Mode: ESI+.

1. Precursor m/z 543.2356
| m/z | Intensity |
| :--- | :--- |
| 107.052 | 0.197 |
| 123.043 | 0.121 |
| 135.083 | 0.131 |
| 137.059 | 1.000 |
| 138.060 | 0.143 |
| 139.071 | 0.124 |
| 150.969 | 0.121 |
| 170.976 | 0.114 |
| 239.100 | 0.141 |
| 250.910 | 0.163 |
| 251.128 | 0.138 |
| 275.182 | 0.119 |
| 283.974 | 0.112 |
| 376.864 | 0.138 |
Ion formula probably C33H35O7+. Much of the strong signal is not assigned to this ion. Retention time: 5.2 min.

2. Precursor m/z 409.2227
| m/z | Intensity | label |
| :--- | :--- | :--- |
| 122.097 | 0.437 | C8H12N+ |
| 132.083 | 0.185 | C9H10N+ |
| 161.083 | 0.256 | C8H9N4+ |
| 168.830 | 0.230 |  |
| 189.105 | 0.196 | C11H13N2O+ |
| 191.118 | 0.441 | C11H15N2O+ |
| 215.963 | 0.189 |  |
| 217.095 | 0.689 |  |
| 217.126 | 0.182 |  |
| 234.128 | 1.000 | C17H16N+ |
| 235.104 | 0.289 |  |
| 235.131 | 0.189 |  |
| 246.124 | 0.463 | C13H16N3O2+ |
| 288.133 | 0.493 | C15H18N3O3+ |
Likely Cc1cc(C)cc(NC(=O)CCNC(=O)N2CC3CC(C2)c2cccc(=O)n2C3)c1 or a close isomer (C23H28N4O3, [M+H]+). Retention time: 4.2 min.
Chance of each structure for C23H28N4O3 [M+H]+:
  Cc1ccc(C)c(NC(=O)CCNC(=O)N2CC3CC(C2)c2cccc(=O)n2C3)c1 14%
  Cc1ccc(NC(=O)CCNC(=O)N2CC3CC(C2)c2cccc(=O)n2C3)c(C)c1 13%
  Cc1cc(C)cc(NC(=O)CCNC(=O)N2CC3CC(C2)c2cccc(=O)n2C3)c1 11%
  CCc1ccc(NC(=O)CCNC(=O)N2CC3CC(C2)c2cccc(=O)n2C3)cc1 7%
  other 55%

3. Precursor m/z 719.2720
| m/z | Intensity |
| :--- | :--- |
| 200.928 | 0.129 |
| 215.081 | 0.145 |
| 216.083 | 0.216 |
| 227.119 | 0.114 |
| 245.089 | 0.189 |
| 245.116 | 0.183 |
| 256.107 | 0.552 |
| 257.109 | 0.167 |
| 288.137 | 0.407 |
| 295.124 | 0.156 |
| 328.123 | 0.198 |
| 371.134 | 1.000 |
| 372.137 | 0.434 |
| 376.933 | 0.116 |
Tentatively Porfiromycin, COC12C(COC(N)=O)C3=C(C(=O)C(C)=C(N)C3=O)N1CC1C2N1C (C16H20N4O5, [2M+Na]+). This ion alone may not settle the call. Retention time: 3.2 min.

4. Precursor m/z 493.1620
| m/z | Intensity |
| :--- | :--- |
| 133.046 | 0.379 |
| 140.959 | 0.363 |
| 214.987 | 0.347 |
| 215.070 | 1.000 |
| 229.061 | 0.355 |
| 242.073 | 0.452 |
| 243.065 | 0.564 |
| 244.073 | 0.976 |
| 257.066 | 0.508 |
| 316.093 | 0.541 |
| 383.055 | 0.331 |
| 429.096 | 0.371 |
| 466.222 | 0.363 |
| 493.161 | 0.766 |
No formula scored well. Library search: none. Retention time: 4.3 min.

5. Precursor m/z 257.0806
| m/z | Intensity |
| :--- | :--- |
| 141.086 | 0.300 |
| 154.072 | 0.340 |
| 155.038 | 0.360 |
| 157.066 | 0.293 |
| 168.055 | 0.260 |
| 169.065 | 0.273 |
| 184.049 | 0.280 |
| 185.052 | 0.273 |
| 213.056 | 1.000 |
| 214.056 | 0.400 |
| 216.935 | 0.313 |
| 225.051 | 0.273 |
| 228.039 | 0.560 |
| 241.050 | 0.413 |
Likely formula C15H12O4 ([M+H]+, ion C15H13O4+). Much of the strong signal is not assigned to this ion. Retention time: 5.0 min.

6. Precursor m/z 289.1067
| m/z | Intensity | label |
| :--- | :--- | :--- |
| 141.068 | 0.088 |  |
| 168.014 | 0.091 |  |
| 170.083 | 0.091 |  |
| 174.026 | 0.088 |  |
| 211.074 | 0.087 | C14H11O2+ (loss of C2H6O3) |
| 213.086 | 0.201 |  |
| 215.037 | 0.164 |  |
| 215.071 | 1.000 | C13H11O3+ (loss of C3H6O2) |
| 216.082 | 0.096 |  |
| 216.839 | 0.090 |  |
| 229.087 | 0.875 | C14H13O3+ (loss of C2H4O2) |
| 230.095 | 0.702 |  |
| 231.097 | 0.130 |  |
| 289.106 | 0.368 | precursor |
Ion formula probably C16H17O5+. Retention time: 4.8 min.
Chance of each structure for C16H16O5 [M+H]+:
  Cc1c(OCC(=O)O)ccc2c3c(c(=O)oc12)CCCC3 19%
  Cc1cc(OCC(=O)O)c2c3c(c(=O)oc2c1)CCCC3 13%
  other 68%

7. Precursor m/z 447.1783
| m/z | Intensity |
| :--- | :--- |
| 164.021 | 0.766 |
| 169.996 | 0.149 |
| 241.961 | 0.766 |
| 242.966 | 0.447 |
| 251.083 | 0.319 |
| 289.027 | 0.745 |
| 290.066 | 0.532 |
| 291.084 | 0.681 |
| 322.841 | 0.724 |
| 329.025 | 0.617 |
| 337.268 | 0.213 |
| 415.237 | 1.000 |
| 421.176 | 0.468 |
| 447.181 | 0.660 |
Composition C23H28KN4O3+; not identified further. This ion alone may not settle the call. Retention time: 4.3 min.

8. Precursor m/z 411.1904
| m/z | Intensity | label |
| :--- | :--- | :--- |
| 213.091 | 0.147 | C14H13O2+ |
| 241.087 | 1.000 | C15H13O3+ |
| 242.090 | 0.156 |  |
| 269.082 | 0.037 |  |
Ion formula probably C23H27N2O5+. Retention time: 4.7 min.

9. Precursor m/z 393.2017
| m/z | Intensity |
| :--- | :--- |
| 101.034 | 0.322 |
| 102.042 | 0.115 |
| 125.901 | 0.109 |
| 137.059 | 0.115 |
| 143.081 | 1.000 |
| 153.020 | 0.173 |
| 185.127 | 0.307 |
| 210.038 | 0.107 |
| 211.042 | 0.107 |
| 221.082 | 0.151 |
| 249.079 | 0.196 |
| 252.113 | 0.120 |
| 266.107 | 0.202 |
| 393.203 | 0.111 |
No formula scored well. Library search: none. Retention time: 5.3 min.

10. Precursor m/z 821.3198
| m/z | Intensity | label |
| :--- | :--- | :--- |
| 260.923 | 0.069 |  |
| 307.786 | 0.080 |  |
| 309.293 | 0.074 | C19H37N2O+ |
| 331.738 | 0.071 |  |
| 367.254 | 0.072 | C18H36N2NaO4+ |
| 400.182 | 0.119 | C15H30NO11+ |
| 413.014 | 0.081 |  |
| 421.140 | 0.347 |  |
| 422.154 | 1.000 |  |
| 423.162 | 0.370 |  |
| 424.173 | 0.112 |  |
| 444.142 | 0.081 |  |
| 456.116 | 0.081 |  |
| 556.481 | 0.072 |  |
Tentatively Cc1cc(OCC(=O)N2CCC(C(=O)O)CC2)c2c3c(c(=O)oc2c1)CCCC3 or a related isomer (C22H25NO6, [2M+Na]+). This ion alone may not settle the call. Retention time: 4.8 min.

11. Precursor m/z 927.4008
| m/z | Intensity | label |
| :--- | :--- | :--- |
| 143.085 | 0.081 | C11H11+ |
| 160.112 | 0.038 |  |
| 187.099 | 0.154 | C9H15O4+ |
| 202.123 | 0.041 | C13H16NO+ |
| 206.117 | 0.046 | C12H16NO2+ |
| 218.118 | 0.036 |  |
| 231.103 | 0.079 | C14H15O3+ |
| 259.098 | 0.034 |  |
| 418.203 | 0.133 | C26H28NO4+ |
| 419.206 | 0.039 |  |
| 464.209 | 1.000 |  |
| 465.211 | 0.379 |  |
| 466.214 | 0.066 |  |
Likely formula C27H29NO6 ([2M+H]+, ion C54H59N2O12+). This ion alone may not settle the call. Retention time: 5.3 min.

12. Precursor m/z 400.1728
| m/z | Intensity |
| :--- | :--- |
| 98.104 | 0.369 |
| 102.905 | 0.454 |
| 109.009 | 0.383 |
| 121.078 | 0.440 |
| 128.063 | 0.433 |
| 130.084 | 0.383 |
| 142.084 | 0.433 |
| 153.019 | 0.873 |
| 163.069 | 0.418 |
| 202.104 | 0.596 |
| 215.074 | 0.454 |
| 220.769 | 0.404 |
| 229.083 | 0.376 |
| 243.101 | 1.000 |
Tentatively Cc1cc(OCC(=O)N2CCC(C(=O)O)CC2)c2c3c(c(=O)oc2c1)CCCC3 or a related isomer (C22H25NO6, [M+H]+). Much of the strong signal is not assigned to this ion. Retention time: 4.8 min.

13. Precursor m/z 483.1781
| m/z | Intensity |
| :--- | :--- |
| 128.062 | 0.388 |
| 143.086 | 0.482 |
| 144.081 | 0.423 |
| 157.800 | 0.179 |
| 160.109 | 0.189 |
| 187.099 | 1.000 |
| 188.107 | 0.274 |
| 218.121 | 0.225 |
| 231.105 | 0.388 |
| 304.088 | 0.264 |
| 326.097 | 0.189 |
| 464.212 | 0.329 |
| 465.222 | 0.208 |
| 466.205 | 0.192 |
Ion formula probably C28H28NaO6+. This ion alone may not settle the call. Much of the strong signal is not assigned to this ion. Retention time: 5.3 min.

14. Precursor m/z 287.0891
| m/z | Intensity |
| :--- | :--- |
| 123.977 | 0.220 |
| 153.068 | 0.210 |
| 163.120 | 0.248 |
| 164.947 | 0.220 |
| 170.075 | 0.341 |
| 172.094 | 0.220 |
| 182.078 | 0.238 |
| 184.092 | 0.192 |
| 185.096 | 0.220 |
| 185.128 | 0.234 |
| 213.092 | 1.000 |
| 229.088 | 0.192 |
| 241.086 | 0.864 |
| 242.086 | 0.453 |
Ion formula probably C16H15O5+. Much of the strong signal is not assigned to this ion. Retention time: 4.9 min.

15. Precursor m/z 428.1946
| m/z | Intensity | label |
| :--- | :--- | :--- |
| 158.098 | 0.501 | C11H12N+ |
| 191.116 | 0.174 | C9H16N2NaO+ |
| 213.100 | 1.000 | C11H14N2NaO+ |
| 224.093 | 0.227 |  |
| 233.095 | 0.196 |  |
| 241.094 | 0.320 | C12H14N2NaO2+ |
| 256.103 | 0.403 |  |
| 257.082 | 0.321 |  |
| 290.080 | 0.132 |  |
| 308.090 | 0.182 |  |
| 319.144 | 0.277 |  |
| 341.145 | 0.157 |  |
| 346.653 | 0.155 |  |
| 428.200 | 0.514 | precursor |
Ion formula probably C24H27N3NaO3+. This ion alone may not settle the call. Retention time: 4.3 min.

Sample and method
MS platform: maXis
Method: Bruker maXis qTOF, positive ESI, C18 reversed phase LC-MS/MS
Material: natural product library compound MLS001142920
Run type: standard
Title: NIH Natural Products Library
Repository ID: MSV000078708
